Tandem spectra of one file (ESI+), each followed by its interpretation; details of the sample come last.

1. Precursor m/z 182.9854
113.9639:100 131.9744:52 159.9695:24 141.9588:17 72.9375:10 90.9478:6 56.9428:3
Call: Reads as inorganic or metal-containing ion. Observed at 5.4 min.

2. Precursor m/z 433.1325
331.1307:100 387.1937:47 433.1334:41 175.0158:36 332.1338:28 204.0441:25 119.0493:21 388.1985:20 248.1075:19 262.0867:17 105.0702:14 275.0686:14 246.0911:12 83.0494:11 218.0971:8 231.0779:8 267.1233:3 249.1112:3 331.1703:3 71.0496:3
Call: Small ions: 105.0702 C8H9+, 83.0494 C5H7O+. No confident formula. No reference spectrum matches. Observed at 5.4 min.

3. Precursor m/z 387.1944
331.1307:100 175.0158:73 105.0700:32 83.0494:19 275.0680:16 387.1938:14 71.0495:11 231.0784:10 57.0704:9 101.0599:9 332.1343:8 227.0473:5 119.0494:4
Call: Small ions: 105.0700 C8H9+, 101.0599 C5H9O2+, 83.0494 C5H7O+, 71.0495 C4H7O+, 57.0704 C4H9+. Ranked ion formulas (unconfirmed): C19H32O6P+ (score 0.08, explains 88%). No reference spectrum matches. Observed at 5.5 min.

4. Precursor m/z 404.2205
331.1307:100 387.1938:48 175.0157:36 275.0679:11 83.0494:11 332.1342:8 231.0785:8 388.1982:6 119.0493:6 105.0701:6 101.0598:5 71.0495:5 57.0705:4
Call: Reads as metal adduct ion. Observed at 5.5 min.

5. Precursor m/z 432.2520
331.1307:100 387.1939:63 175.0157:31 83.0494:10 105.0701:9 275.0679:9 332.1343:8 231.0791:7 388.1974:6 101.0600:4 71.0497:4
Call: Losses from the precursor: C2H7N to 387.1939. Small ions: 105.0701 C8H9+, 83.0494 C5H7O+. Ranked ion formulas (unconfirmed): C21H39NO6P+ (score 0.16, explains 90%). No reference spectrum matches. Observed at 5.5 min.

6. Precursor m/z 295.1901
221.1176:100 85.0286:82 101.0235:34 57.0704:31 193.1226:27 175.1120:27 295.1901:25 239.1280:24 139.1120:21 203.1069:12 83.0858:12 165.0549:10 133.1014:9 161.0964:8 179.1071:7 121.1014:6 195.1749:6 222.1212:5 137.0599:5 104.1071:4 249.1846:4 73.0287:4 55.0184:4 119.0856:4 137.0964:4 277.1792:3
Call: Likely formula C17H26O4 ([M+H]+, ion C17H27O4+). Observed at 5.5 min.
Peak formulas, by exact mass: 57.0704 = C4H9+; 83.0858 = C6H11+; 85.0286 = C4H5O2+; 101.0235 = C4H5O3+ (loss of C13H22O); 121.1014 = C9H13+ (loss of C8H14O4); 133.1014 = C10H13+ (loss of C7H14O4); 137.0599 = C8H9O2+ (loss of C9H18O2); 139.1120 = C9H15O+ (loss of C8H12O3); 161.0964 = C11H13O+ (loss of C6H14O3); 165.0549 = C9H9O3+ (loss of C8H18O); 175.1120 = C12H15O+ (loss of C5H12O3); 179.1071 = C11H15O2+ (loss of C6H12O2); 193.1226 = C12H17O2+ (loss of C5H10O2); 195.1749 = C13H23O+ (loss of C4H4O3); 221.1176 = C13H17O3+ (loss of C4H10O); 239.1280 = C13H19O4+ (loss of C4H8); 249.1846 = C16H25O2+ (loss of CH2O2); 295.1901 = C17H27O4+ precursor

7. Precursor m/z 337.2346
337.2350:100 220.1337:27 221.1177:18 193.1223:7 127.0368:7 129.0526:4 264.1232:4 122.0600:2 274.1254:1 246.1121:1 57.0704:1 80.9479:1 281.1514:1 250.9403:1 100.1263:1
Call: Best ion formula, uncertain: C18H34NaO4+. A better scan would help confirm this. Observed at 5.5 min.

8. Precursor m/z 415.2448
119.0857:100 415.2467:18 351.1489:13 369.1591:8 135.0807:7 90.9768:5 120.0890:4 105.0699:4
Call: Best ion formula, uncertain: C23H36NaO5+. A better scan would help confirm this. Observed at 5.5 min.
Peak formulas, by exact mass: 105.0699 = C8H9+; 119.0857 = C9H11+; 135.0807 = C9H11O+; 415.2467 = C23H36NaO5+ precursor

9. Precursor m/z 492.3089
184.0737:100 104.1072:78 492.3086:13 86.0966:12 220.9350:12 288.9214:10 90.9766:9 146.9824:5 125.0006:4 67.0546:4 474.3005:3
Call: A weak lead: LPC 16:2, C24H46NO7P, [M+H]+. Observed at 5.5 min.
Peak formulas, by exact mass: 86.0966 = C5H12N+; 104.1072 = C5H14NO+; 125.0006 = C2H6O4P+; 184.0737 = C5H15NO4P+; 492.3086 = C24H47NO7P+ precursor

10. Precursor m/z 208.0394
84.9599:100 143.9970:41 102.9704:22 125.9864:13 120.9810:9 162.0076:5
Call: Likely calcium adduct ion: CaC7H10N3O2+. Observed at 5.5 min.

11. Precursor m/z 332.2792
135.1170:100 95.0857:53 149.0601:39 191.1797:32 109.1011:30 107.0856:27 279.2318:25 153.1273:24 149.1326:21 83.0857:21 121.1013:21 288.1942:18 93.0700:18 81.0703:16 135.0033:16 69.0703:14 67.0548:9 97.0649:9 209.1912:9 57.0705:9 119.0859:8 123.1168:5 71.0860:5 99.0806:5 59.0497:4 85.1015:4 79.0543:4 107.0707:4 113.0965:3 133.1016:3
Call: Best ion formula, uncertain: C18H38NO4+. Observed at 5.5 min.
Chance of each structure for C18H34O4 [M+NH4]+: CC(C)CC(C)(C#CC(C)(CC(C)C)OCCO)OCCO 0.20; other 0.80
Peak formulas, by exact mass: 57.0705 = C4H9+; 59.0497 = C3H7O+; 67.0548 = C5H7+; 69.0703 = C5H9+; 71.0860 = C5H11+; 81.0703 = C6H9+; 83.0857 = C6H11+; 93.0700 = C7H9+; 95.0857 = C7H11+; 97.0649 = C6H9O+; 99.0806 = C6H11O+; 107.0856 = C8H11+; 109.1011 = C8H13+; 119.0859 = C9H11+; 121.1013 = C9H13+; 123.1168 = C9H15+; 135.1170 = C10H15+ (loss of C8H23NO4); 149.1326 = C11H17+ (loss of C7H21NO4); 153.1273 = C10H17O+ (loss of C8H21NO3); 279.2318 = C18H31O2+ (loss of 2 H2O + NH3)

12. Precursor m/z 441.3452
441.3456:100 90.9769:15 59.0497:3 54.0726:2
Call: The ion is C26H46N2NaO2+. Another ion of the same compound would help confirm this. Observed at 5.6 min.

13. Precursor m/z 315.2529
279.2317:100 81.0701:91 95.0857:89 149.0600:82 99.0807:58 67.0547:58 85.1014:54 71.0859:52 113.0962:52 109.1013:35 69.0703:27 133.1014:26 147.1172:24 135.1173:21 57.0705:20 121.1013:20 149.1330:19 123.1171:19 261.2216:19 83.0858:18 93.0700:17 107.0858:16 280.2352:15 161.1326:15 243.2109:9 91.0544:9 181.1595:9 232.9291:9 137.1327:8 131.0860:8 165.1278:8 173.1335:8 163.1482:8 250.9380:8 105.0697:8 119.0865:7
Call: Likely formula C18H34O4 ([M+H]+, ion C18H35O4+). Class: Fatty Acyls. Observed at 5.6 min.
Peak formulas, by exact mass: 57.0705 = C4H9+; 67.0547 = C5H7+; 69.0703 = C5H9+; 71.0859 = C5H11+; 81.0701 = C6H9+; 83.0858 = C6H11+; 85.1014 = C6H13+; 91.0544 = C7H7+; 93.0700 = C7H9+; 95.0857 = C7H11+; 99.0807 = C6H11O+; 105.0697 = C8H9+; 107.0858 = C8H11+; 109.1013 = C8H13+; 113.0962 = C7H13O+; 119.0865 = C9H11+ (loss of C9H24O4); 121.1013 = C9H13+ (loss of C9H22O4); 123.1171 = C9H15+ (loss of C9H20O4); 131.0860 = C10H11+ (loss of C8H24O4); 133.1014 = C10H13+ (loss of C8H22O4); 135.1173 = C10H15+ (loss of C8H20O4); 137.1327 = C10H17+ (loss of C8H18O4); 147.1172 = C11H15+ (loss of C7H20O4); 149.1330 = C11H17+ (loss of C7H18O4); 161.1326 = C12H17+ (loss of C6H18O4); 163.1482 = C12H19+ (loss of C6H16O4); 165.1278 = C11H17O+ (loss of C7H18O3); 173.1335 = C13H17+ (loss of C5H18O4); 181.1595 = C12H21O+ (loss of C6H14O3); 243.2109 = C18H27+ (loss of H8O4); 261.2216 = C18H29O+ (loss of 3 H2O); 279.2317 = C18H31O2+ (loss of 2 H2O)

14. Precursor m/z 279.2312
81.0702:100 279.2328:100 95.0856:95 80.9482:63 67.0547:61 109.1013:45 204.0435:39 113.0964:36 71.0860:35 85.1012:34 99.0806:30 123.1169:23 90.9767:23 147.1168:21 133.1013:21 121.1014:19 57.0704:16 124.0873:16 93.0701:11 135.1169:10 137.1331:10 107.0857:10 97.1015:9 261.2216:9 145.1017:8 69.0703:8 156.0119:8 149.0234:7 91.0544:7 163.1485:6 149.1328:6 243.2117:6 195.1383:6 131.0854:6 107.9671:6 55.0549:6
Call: Best ion formula, uncertain: C18H31O2+. Observed at 5.6 min.
Peak formulas, by exact mass: 55.0549 = C4H7+; 57.0704 = C4H9+; 67.0547 = C5H7+; 69.0703 = C5H9+; 71.0860 = C5H11+; 81.0702 = C6H9+ (loss of C12H22O2); 85.1012 = C6H13+ (loss of C12H18O2); 91.0544 = C7H7+ (loss of C11H24O2); 93.0701 = C7H9+ (loss of C11H22O2); 95.0856 = C7H11+ (loss of C11H20O2); 97.1015 = C7H13+ (loss of C11H18O2); 99.0806 = C6H11O+ (loss of C12H20O); 107.0857 = C8H11+ (loss of C10H20O2); 109.1013 = C8H13+ (loss of C10H18O2); 113.0964 = C7H13O+ (loss of C11H18O); 121.1014 = C9H13+ (loss of C9H18O2); 123.1169 = C9H15+ (loss of C9H16O2); 131.0854 = C10H11+ (loss of C8H20O2); 133.1013 = C10H13+ (loss of C8H18O2); 135.1169 = C10H15+ (loss of C8H16O2); 137.1331 = C10H17+ (loss of C8H14O2); 145.1017 = C11H13+ (loss of C7H18O2); 147.1168 = C11H15+ (loss of C7H16O2); 149.1328 = C11H17+ (loss of C7H14O2); 163.1485 = C12H19+ (loss of C6H12O2); 195.1383 = C12H19O2+ (loss of C6H12); 243.2117 = C18H27+ (loss of 2 H2O); 261.2216 = C18H29O+ (loss of H2O); 279.2328 = C18H31O2+ precursor

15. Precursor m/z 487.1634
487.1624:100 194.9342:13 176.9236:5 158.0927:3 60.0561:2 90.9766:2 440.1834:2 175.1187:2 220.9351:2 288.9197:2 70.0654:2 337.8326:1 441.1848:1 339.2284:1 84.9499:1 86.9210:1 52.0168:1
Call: Small ions: 158.0927 C6H12N3O2+, 70.0654 C4H8N+. No confident formula. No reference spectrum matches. Observed at 5.6 min.
